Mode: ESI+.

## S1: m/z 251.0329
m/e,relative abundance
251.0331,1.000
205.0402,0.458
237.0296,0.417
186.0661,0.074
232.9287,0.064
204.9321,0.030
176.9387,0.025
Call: C10H8ClN4O2+; most likely C10H7ClN4O2 as [M+H]+. No structure assigned. Eluted at 2.4 min.

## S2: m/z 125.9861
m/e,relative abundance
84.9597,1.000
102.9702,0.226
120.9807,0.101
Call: Reads as calcium adduct ion (CaC3H4NO2+). Estimated probability 0.65. Eluted at 3.5 min.

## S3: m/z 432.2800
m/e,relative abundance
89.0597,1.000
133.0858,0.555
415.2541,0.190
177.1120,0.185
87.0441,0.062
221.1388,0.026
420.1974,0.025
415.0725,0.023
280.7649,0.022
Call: Likely Nonaethylene glycol, OCCOCCOCCOCCOCCOCCOCCOCCOCCO (C18H38O10, [M+NH4]+). Estimated probability 0.88. Eluted at 2.6 min.
Chance of each structure for C18H38O10 [M+NH4]+: Nonaethylene glycol, OCCOCCOCCOCCOCCOCCOCCOCCOCCO: 88%; none of these: 12%
Peak formulas, by exact mass: 87.0441 C4H7O2+; 89.0597 C4H9O2+; 133.0858 C6H13O3+; 177.1120 C8H17O4+; 415.2541 C18H39O10+ (loss of NH3)

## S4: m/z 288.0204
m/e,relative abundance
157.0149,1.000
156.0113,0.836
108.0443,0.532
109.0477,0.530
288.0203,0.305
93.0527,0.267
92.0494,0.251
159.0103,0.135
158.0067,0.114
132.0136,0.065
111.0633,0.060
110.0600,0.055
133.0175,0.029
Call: [M+H]+ of C10H10ClN3O3S; best candidate, uncertain: Cc1onc(NS(=O)(=O)c2ccc(N)cc2)c1Cl. Estimated probability 0.65. Eluted at 2.7 min.
Chance of each structure for C10H10ClN3O3S [M+H]+: Cc1onc(NS(=O)(=O)c2ccc(N)cc2)c1Cl: 65%; none of these: 35%
Peak formulas, by exact mass: 92.0494 C6H6N+; 108.0443 C6H6NO+; 110.0600 C6H8NO+; 156.0113 C6H6NO2S+; 159.0103 C6H7O3S+; 288.0203 C10H11ClN3O3S+ precursor

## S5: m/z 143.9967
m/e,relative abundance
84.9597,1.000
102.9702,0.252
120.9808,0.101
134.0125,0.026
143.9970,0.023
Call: Reads as calcium adduct ion (CaC4H5N2Na+). Estimated probability 0.80. Eluted at 2.5 min.

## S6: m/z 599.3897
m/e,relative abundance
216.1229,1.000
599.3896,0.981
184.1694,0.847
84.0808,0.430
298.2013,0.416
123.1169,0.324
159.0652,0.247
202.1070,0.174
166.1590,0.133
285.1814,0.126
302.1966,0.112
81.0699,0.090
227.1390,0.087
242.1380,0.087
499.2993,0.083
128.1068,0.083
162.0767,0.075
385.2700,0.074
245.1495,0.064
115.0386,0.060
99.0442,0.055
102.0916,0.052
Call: Best ion formula, uncertain: C31H55N2O9+. Estimated probability 0.67. Eluted at 2.5 min.
Peak formulas, by exact mass: 81.0699 C6H9+; 84.0808 C5H10N+; 99.0442 C5H7O2+; 102.0916 C5H12NO+; 115.0386 C5H7O3+; 123.1169 C9H15+; 128.1068 C7H14NO+; 159.0652 C7H11O4+; 162.0767 C6H12NO4+; 166.1590 C11H20N+; 184.1694 C11H22NO+; 202.1070 C9H16NO4+; 216.1229 C10H18NO4+; 227.1390 C11H19N2O3+; 242.1380 C12H20NO4+; 245.1495 C11H21N2O4+; 285.1814 C14H25N2O4+; 298.2013 C16H28NO4+; 302.1966 C15H28NO5+; 385.2700 C20H37N2O5+; 499.2993 C25H43N2O8+; 599.3896 C31H55N2O9+ precursor

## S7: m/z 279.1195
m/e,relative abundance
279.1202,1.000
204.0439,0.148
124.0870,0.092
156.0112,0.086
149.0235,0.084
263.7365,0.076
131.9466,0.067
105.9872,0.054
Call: Best ion formula, uncertain: C13H20NaO5+. This ion alone may not settle the call. Eluted at 2.4 min.

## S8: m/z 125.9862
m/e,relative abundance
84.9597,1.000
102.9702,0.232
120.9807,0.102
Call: Reads as calcium adduct ion (CaC3H4NO2+). Estimated probability 0.65. Eluted at 2.7 min.

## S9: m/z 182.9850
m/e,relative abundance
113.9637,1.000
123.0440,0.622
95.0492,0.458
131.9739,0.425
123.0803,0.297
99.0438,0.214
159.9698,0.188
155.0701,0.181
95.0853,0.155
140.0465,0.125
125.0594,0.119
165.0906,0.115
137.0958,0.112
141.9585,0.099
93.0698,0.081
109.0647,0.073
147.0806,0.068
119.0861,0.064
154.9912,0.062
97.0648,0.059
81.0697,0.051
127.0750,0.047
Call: Reads as iron adduct ion (FeC5H7N2O2+). Estimated probability 0.93. Eluted at 2.3 min.

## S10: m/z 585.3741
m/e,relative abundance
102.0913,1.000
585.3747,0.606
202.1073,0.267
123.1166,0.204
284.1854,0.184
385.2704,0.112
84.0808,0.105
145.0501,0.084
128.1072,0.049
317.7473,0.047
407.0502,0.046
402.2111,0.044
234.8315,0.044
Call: Best ion formula, uncertain: C30H53N2O9+. Estimated probability 0.69. Eluted at 2.3 min.
Chance of each structure for C30H52N2O9 [M+H]+: CC1(C)CC(OC(=O)CCC(=O)OC2CC(C)(C)N(CCOC(=O)CCC(=O)O)C(C)(C)C2)CC(C)(C)N1CCO (in silico): 10%; none of these: 90%
Peak formulas, by exact mass: 84.0808 C5H10N+; 102.0913 C5H12NO+; 123.1166 C9H15+; 128.1072 C7H14NO+; 145.0501 C6H9O4+; 202.1073 C9H16NO4+; 284.1854 C15H26NO4+; 385.2704 C20H37N2O5+; 402.2111 C19H32NO8+; 585.3747 C30H53N2O9+ precursor

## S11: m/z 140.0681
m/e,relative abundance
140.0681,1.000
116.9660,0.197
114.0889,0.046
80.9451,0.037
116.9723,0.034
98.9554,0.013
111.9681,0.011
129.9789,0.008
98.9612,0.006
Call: Likely inorganic or metal-containing ion. Estimated probability 0.80. Eluted at 2.2 min.

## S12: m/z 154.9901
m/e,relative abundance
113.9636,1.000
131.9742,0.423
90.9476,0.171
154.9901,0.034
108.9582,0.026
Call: Likely inorganic or metal-containing ion. Estimated probability 0.80. Eluted at 3.3 min.

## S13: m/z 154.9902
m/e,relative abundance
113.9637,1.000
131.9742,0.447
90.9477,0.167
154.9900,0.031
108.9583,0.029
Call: Likely inorganic or metal-containing ion. Estimated probability 0.80. Eluted at 2.4 min.

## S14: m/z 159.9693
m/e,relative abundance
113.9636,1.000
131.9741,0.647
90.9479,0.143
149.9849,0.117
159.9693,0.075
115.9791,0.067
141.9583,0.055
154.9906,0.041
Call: Likely inorganic or metal-containing ion. Estimated probability 0.80. Eluted at 2.4 min.

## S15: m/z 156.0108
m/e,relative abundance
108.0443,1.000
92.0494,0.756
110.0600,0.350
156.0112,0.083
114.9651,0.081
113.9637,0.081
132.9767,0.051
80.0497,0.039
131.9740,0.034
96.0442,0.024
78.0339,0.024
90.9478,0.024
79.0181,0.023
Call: Likely Sulfanilic acid, Nc1ccc(S(=O)(=O)O)cc1 (C6H7NO3S, [M+H-H2O]+). Estimated probability 0.84. Eluted at 2.7 min.
Chance of each structure for C6H7NO3S [M+H-H2O]+: Sulfanilic acid, Nc1ccc(S(=O)(=O)O)cc1: 84%; none of these: 16%
Peak formulas, by exact mass: 92.0494 C6H6N+ (loss of O2S); 108.0443 C6H6NO+ (loss of OS); 113.9637 C3NO2S+ (loss of C3H6); 156.0112 C6H6NO2S+ precursor

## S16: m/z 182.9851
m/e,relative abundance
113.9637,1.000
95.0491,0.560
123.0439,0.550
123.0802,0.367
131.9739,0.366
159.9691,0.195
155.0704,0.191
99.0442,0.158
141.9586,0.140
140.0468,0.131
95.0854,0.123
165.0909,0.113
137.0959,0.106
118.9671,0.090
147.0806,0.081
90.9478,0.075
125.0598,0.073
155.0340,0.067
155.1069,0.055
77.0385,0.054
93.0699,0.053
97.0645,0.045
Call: Reads as iron adduct ion (FeC5H7N2O2+). This scan alone may not settle the call. Estimated probability 0.86. Eluted at 2.6 min.

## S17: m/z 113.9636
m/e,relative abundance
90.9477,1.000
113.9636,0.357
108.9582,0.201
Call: Reads as iron adduct ion (FeC2H4NO+). This scan alone may not settle the call. Estimated probability 0.91. Eluted at 3.0 min.

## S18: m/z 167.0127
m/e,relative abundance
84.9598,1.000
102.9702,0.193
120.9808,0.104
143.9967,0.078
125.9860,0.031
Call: Likely inorganic or metal-containing ion. Estimated probability 0.80. Eluted at 2.8 min.

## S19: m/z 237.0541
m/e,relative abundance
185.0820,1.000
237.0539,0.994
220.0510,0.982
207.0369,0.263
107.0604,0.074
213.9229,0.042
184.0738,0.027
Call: Candidate ion formulas, none certain: C10H10ClN4O+, score 0.52. The first would be C10H9ClN4O as [M+H]+. If C10H10ClN4O+: main product ions: 185.0820 C10H9N4+, 107.0604 C6H7N2+. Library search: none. Eluted at 2.4 min.

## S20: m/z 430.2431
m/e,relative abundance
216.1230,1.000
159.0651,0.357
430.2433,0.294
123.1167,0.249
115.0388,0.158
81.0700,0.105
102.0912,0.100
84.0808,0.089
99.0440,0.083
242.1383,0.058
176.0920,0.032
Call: Likely COC(=O)CCC(=O)OCCN1C(C)(C)CC(OC(=O)CCC(=O)OC)CC1(C)C (C21H35NO8, [M+H]+). Estimated probability 0.78. Eluted at 3.0 min.
Chance of each structure for C21H35NO8 [M+H]+: COC(=O)CCC(=O)OCCN1C(C)(C)CC(OC(=O)CCC(=O)OC)CC1(C)C: 78%; none of these: 22%
Peak formulas, by exact mass: 81.0700 C6H9+; 84.0808 C5H10N+ tetrahydropyridinium (piperidine type); 99.0440 C5H7O2+; 102.0912 C5H12NO+; 115.0388 C5H7O3+; 123.1167 C9H15+; 159.0651 C7H11O4+; 216.1230 C10H18NO4+; 242.1383 C12H20NO4+; 430.2433 C21H36NO8+ precursor

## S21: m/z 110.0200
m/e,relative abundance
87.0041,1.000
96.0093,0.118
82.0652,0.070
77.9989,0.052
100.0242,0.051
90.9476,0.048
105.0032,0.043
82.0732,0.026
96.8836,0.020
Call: Reads as magnesium adduct ion (MgC2H4N3O+). Estimated probability 0.92. Eluted at 2.4 min.

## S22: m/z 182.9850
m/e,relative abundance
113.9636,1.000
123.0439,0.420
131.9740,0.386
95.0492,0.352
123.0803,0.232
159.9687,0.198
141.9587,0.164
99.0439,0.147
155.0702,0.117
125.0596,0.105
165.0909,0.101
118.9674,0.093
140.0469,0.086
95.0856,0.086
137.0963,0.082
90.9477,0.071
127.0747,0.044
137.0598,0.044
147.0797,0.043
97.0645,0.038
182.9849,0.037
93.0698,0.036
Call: Reads as iron adduct ion (FeC5H7N2O2+). This scan alone may not settle the call. Estimated probability 0.75. Eluted at 3.0 min.

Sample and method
Instrument: Q Exactive
Run type: blank
Title: Homechem LCMS data
MassIVE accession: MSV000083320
